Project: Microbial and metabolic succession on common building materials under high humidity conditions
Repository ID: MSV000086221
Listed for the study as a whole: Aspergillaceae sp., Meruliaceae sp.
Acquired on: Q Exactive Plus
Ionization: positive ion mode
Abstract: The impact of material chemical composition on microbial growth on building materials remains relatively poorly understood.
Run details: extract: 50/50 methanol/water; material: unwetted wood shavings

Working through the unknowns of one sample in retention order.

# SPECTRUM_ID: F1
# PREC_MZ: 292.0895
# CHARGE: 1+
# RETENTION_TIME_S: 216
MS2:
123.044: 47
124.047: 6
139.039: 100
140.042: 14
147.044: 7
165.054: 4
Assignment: Fragments with one fitting formula: 139.039 C7H7O3+, 123.044 C7H7O2+. No confident formula. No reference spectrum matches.

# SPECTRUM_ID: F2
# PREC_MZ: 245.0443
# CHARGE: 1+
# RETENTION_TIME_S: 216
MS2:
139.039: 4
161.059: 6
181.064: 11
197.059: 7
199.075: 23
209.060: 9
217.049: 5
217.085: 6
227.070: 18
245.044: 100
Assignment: Likely formula C13H8O5 ([M+H]+, ion C13H9O5+).

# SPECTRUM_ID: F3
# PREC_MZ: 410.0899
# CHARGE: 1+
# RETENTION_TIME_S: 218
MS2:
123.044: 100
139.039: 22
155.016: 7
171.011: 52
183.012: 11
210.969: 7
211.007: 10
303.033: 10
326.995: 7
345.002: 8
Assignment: Best ion formula, uncertain: C18H20NO8S+.
Assigned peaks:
- 123.044 C7H7O2+
- 139.039 C7H7O3+
- 155.016 C7H7O2S+
- 171.011 C7H7O3S+

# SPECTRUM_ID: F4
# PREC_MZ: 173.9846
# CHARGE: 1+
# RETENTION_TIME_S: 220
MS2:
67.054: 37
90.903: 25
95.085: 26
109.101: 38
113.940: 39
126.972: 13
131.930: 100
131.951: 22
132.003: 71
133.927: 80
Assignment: Reads as inorganic or metal-containing ion.

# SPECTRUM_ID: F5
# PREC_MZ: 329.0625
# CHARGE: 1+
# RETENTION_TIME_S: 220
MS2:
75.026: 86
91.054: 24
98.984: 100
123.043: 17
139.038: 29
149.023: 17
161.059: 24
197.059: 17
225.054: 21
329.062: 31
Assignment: Best ion formula, uncertain: C15H14NaO7+. This ion alone may not settle the call.
Assigned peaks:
- 91.054 C7H7+
- 123.043 C7H7O2+
- 139.038 C7H7O3+
- 149.023 C8H5O3+
- 161.059 C10H9O2+
- 197.059 C13H9O2+
- 225.054 C14H9O3+
- 329.062 C15H14NaO7+ precursor

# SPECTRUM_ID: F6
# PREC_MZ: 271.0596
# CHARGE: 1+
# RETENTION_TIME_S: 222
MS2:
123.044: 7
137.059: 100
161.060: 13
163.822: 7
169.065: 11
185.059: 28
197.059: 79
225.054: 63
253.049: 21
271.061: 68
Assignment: Ion formula C15H11O5+; adduct and structure open.
Assigned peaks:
- 123.044 C7H7O2+
- 169.065 C12H9O+
- 185.059 C12H9O2+ (loss of C3H2O3)
- 197.059 C13H9O2+ (loss of C2H2O3)
- 225.054 C14H9O3+ (loss of CH2O2)
- 253.049 C15H9O4+ (loss of H2O)
- 271.061 C15H11O5+ precursor

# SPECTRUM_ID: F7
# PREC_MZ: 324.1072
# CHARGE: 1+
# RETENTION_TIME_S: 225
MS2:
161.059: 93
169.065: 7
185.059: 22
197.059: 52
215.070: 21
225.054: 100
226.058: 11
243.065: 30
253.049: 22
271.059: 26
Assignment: Likely formula C15H14O7 ([M+NH4]+, ion C15H18NO7+).
Assigned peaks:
- 161.059 C10H9O2+
- 169.065 C12H9O+
- 185.059 C12H9O2+
- 197.059 C13H9O2+
- 215.070 C13H11O3+
- 225.054 C14H9O3+ (loss of CH9NO4)
- 243.065 C14H11O4+ (loss of CH7NO3)
- 253.049 C15H9O4+ (loss of H9NO3)
- 271.059 C15H11O5+ (loss of 2 H2O + NH3)

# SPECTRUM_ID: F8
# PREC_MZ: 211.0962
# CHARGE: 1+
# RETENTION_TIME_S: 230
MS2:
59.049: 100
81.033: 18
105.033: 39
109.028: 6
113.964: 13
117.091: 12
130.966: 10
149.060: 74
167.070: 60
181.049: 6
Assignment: Likely formula C11H14O4 ([M+H]+, ion C11H15O4+).
Assigned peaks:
- 59.049 C3H7O+
- 81.033 C5H5O+
- 105.033 C7H5O+
- 109.028 C6H5O2+
- 149.060 C9H9O2+ (loss of C2H6O2)
- 167.070 C9H11O3+ (loss of C2H4O)
- 181.049 C9H9O4+ (loss of C2H6)

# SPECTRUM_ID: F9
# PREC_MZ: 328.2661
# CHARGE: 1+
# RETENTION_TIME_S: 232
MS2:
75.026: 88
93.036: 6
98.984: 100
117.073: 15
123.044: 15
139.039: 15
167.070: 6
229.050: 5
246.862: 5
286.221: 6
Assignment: Fragments with one fitting formula: 123.044 C7H7O2+. No confident formula. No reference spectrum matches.

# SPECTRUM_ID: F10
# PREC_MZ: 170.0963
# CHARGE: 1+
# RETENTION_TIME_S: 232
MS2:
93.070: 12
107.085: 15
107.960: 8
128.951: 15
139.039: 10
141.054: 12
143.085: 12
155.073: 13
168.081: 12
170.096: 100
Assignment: Best ion formula, uncertain: C12H12N+.

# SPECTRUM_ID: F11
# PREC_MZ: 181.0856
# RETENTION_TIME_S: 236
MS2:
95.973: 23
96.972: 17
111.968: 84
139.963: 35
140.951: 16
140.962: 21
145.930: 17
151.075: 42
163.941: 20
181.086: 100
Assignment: Likely formula C10H12O3 ([M+H]+, ion C10H13O3+). Much of the strong signal is not assigned to this ion.

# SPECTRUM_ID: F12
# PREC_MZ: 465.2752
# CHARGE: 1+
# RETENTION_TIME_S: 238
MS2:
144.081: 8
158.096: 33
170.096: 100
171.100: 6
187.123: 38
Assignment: Fragments with one fitting formula: 170.096 C12H12N+, 158.096 C11H12N+, 144.081 C10H10N+. Ranked ion formulas (unconfirmed): C28H37N2O4+ (73% of fragment height). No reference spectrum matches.

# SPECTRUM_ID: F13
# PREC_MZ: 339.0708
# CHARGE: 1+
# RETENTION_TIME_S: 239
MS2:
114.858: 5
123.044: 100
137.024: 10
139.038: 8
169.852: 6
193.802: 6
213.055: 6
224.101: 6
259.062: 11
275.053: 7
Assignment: Fragments with one fitting formula: 139.038 C7H7O3+, 123.044 C7H7O2+. No confident formula. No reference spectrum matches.

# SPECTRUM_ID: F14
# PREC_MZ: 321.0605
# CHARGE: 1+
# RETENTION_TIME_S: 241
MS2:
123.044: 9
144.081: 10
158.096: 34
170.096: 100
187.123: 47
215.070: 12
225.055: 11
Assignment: Fragments with one fitting formula: 123.044 C7H7O2+. Ranked ion formulas (unconfirmed): C13H15ClN2NaO4+ (85% of fragment height). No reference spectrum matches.

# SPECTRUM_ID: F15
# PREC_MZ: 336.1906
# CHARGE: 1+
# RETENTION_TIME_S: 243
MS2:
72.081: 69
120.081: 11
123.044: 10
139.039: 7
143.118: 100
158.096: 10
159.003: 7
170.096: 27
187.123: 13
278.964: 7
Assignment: Likely formula C17H25N3O4 ([M+H]+, ion C17H26N3O4+).
Ranked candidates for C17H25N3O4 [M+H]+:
- Ala-Val-Phe, CC(N)C(=O)NC(C(=O)NC(Cc1ccccc1)C(=O)O)C(C)C (24%)
- Val-Ala-Phe, CC(NC(=O)C(N)C(C)C)C(=O)NC(Cc1ccccc1)C(=O)O (22%)
- other (54%)
Assigned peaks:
- 72.081 C4H10N+
- 120.081 C8H10N+
- 123.044 C7H7O2+
- 139.039 C7H7O3+
- 143.118 C7H15N2O+
- 158.096 C11H12N+
- 170.096 C12H12N+
- 187.123 C12H15N2+

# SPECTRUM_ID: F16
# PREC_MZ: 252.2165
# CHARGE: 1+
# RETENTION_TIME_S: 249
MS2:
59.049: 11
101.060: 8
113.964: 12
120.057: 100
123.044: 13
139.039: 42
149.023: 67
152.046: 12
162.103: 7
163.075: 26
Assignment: No confident formula. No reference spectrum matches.

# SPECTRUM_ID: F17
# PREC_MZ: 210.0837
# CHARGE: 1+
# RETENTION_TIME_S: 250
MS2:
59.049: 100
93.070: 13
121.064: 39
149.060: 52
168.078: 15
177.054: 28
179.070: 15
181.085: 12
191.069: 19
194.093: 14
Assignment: Best ion formula, uncertain: C11H13O4+. The selected precursor is its M+1 isotope peak.

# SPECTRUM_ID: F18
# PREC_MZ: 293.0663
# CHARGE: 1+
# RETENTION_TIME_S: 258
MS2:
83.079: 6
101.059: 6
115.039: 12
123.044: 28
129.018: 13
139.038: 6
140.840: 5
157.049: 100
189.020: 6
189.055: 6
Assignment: Likely formula C14H12O7 ([M+H]+, ion C14H13O7+).
Assigned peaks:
- 115.039 C5H7O3+
- 123.044 C7H7O2+
- 129.018 C5H5O4+
- 139.038 C7H7O3+
- 157.049 C7H9O4+

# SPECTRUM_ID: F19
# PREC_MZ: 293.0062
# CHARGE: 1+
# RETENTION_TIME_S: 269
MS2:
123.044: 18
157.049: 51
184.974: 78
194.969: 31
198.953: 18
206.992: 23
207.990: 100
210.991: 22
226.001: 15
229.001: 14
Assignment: Fragments with one fitting formula: 157.049 C7H9O4+, 123.044 C7H7O2+. No confident formula. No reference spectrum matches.

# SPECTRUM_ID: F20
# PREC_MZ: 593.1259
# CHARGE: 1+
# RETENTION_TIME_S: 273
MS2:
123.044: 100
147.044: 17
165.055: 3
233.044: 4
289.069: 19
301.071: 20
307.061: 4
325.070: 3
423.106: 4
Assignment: Fragments with one fitting formula: 123.044 C7H7O2+. Ranked ion formulas (unconfirmed): C28H26NaO13+ (91% of fragment height); C30H25O13+ (91% of fragment height). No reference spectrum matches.

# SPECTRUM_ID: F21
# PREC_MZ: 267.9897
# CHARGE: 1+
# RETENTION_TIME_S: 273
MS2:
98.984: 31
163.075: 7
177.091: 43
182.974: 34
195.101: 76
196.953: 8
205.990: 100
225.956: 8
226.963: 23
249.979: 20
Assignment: Losses from the precursor: H2O to 249.979. No confident formula. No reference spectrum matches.

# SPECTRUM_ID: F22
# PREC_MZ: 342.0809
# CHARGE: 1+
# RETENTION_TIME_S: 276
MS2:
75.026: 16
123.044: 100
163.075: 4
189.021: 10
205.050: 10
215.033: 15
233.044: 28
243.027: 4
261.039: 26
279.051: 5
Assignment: Best ion formula, uncertain: C14H16NO9+.
Assigned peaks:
- 123.044 C7H7O2+
- 163.075 C10H11O2+
- 215.033 C12H7O4+
- 233.044 C12H9O5+
- 261.039 C13H9O6+ (loss of CH7NO3)

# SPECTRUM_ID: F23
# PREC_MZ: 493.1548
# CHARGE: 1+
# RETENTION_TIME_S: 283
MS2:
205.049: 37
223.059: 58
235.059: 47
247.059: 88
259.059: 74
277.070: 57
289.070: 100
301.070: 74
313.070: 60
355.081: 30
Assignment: Likely formula C20H28O14 ([M+H]+, ion C20H29O14+).
Ranked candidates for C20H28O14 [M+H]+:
- CC(=O)c1c(O)c(C2OC(CO)C(O)C(O)C2O)c(O)c(C2OC(CO)C(O)C(O)C2O)c1O (49%)
- other (51%)
Assigned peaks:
- 205.049 C11H9O4+
- 223.059 C11H11O5+
- 235.059 C12H11O5+
- 247.059 C13H11O5+
- 259.059 C14H11O5+
- 313.070 C17H13O6+

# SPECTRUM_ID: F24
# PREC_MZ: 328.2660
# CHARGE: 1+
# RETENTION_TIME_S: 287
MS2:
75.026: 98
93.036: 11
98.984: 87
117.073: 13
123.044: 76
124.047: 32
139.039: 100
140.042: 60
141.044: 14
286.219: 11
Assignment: Losses from the precursor: C3H6 to 286.219. Fragments with one fitting formula: 123.044 C7H7O2+. No confident formula. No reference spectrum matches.

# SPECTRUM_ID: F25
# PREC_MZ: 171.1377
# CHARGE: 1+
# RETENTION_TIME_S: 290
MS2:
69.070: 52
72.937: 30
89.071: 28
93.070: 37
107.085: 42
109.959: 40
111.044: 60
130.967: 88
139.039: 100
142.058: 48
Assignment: Likely formula C10H18O2 ([M+H]+, ion C10H19O2+). Much of the strong signal is not assigned to this ion.

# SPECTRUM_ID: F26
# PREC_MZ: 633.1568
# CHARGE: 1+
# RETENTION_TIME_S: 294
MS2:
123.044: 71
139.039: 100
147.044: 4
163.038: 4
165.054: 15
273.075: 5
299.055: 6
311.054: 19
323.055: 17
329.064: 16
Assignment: Fragments with one fitting formula: 139.039 C7H7O3+, 123.044 C7H7O2+. Ranked ion formulas (unconfirmed): C31H30NaO13+ (84% of fragment height); C33H29O13+ (84% of fragment height). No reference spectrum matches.

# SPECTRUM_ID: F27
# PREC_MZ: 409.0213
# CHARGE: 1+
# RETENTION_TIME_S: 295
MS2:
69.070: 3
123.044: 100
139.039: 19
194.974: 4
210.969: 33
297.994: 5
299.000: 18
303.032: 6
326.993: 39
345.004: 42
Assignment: Fragments with one fitting formula: 139.039 C7H7O3+, 123.044 C7H7O2+. Ranked ion formulas (unconfirmed): C11H14N4O9PS+ (90% of fragment height). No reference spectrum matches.

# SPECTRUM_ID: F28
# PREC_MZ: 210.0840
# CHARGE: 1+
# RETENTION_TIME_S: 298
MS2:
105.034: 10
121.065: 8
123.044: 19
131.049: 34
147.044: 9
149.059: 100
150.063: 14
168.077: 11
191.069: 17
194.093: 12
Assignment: Best ion formula, uncertain: C11H13O4+. The selected precursor is its M+1 isotope peak.

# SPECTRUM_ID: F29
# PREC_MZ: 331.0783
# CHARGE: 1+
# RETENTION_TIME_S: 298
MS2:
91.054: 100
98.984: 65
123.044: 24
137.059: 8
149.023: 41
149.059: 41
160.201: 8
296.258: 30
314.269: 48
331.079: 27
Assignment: Likely formula C15H16O7 ([M+Na]+, ion C15H16NaO7+). This ion alone may not settle the call.
Assigned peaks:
- 91.054 C7H7+
- 123.044 C7H7O2+
- 137.059 C8H9O2+
- 149.023 C8H5O3+
- 149.059 C9H9O2+
- 331.079 C15H16NaO7+ precursor

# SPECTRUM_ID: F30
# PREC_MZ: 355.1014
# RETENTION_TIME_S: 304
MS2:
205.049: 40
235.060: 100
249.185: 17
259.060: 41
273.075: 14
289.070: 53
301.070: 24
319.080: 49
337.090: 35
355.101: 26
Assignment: Tentatively Biflorin, Cc1cc(=O)c2c(O)c(C3OC(CO)C(O)C(O)C3O)c(O)cc2o1 or a related isomer (C16H18O9, [M+H]+).
Ranked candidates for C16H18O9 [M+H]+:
- Biflorin, Cc1cc(=O)c2c(O)c(C3OC(CO)C(O)C(O)C3O)c(O)cc2o1 (20%)
- Isobiflorin, Cc1cc(=O)c2c(O)cc(O)c(C3OC(CO)C(O)C(O)C3O)c2o1 (20%)
- other (60%)
Assigned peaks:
- 205.049 C11H9O4+
- 235.060 C12H11O5+
- 259.060 C14H11O5+ (loss of C2H8O4)
- 273.075 C15H13O5+ (loss of CH6O4)
- 289.070 C15H13O6+ (loss of CH6O3)
- 301.070 C16H13O6+ (loss of 3 H2O)
- 319.080 C16H15O7+ (loss of 2 H2O)
- 337.090 C16H17O8+ (loss of H2O)
- 355.101 C16H19O9+ precursor

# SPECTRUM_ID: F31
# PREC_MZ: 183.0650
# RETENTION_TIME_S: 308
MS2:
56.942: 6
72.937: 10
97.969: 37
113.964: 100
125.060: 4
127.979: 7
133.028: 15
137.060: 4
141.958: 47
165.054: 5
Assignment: Likely formula C9H10O4 ([M+H]+, ion C9H11O4+). Much of the strong signal is not assigned to this ion.

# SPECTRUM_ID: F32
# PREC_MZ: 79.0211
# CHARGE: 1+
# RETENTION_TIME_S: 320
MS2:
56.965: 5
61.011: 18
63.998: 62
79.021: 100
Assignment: C2H6OS, seen as [M+H]+; assigned to Dimethyl sulfoxide, C[S+](C)[O-].
Ranked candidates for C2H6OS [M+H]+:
- Dimethyl sulfoxide, C[S+](C)[O-] (90%)
- other (10%)
Assigned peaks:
- 61.011 C2H5S+ (loss of H2O)
- 79.021 C2H7OS+ precursor

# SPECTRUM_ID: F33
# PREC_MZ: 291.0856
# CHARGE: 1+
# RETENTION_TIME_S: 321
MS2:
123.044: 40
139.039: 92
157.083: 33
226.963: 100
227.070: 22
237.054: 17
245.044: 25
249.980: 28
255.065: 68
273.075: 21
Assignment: Ion formula C15H15O6+; adduct and structure open.
Ranked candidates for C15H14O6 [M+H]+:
- epicatechin, Oc1cc(O)c2c(c1)OC(c1ccc(O)c(O)c1)C(O)C2 (10%)
- 2-(2,3-dihydroxyphenyl)-3,4-dihydro-2H-chromene-3,5,7-triol, Oc1cc(O)c2c(c1)OC(c1cccc(O)c1O)C(O)C2 (7%)
- Fisetinidol-4beta-ol, Oc1ccc2c(c1)OC(c1ccc(O)c(O)c1)C(O)C2O (4%)
- other (79%)
Assigned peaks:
- 123.044 C7H7O2+
- 139.039 C7H7O3+
- 227.070 C14H11O3+ (loss of CH2O2 + H2O)
- 237.054 C15H9O3+ (loss of 3 H2O)
- 245.044 C13H9O5+ (loss of C2H6O)
- 255.065 C15H11O4+ (loss of 2 H2O)
- 273.075 C15H13O5+ (loss of H2O)

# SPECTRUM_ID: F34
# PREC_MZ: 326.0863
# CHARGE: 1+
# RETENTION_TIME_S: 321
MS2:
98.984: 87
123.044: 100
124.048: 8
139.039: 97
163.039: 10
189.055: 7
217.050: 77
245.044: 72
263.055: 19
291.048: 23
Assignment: Best ion formula, uncertain: C14H16NO8+.
Assigned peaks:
- 123.044 C7H7O2+
- 139.039 C7H7O3+
- 163.039 C9H7O3+
- 189.055 C11H9O3+
- 217.050 C12H9O4+
- 245.044 C13H9O5+ (loss of CH7NO3)
- 263.055 C13H11O6+ (loss of CH5NO2)
- 291.048 C14H11O7+ (loss of H2O + NH3)
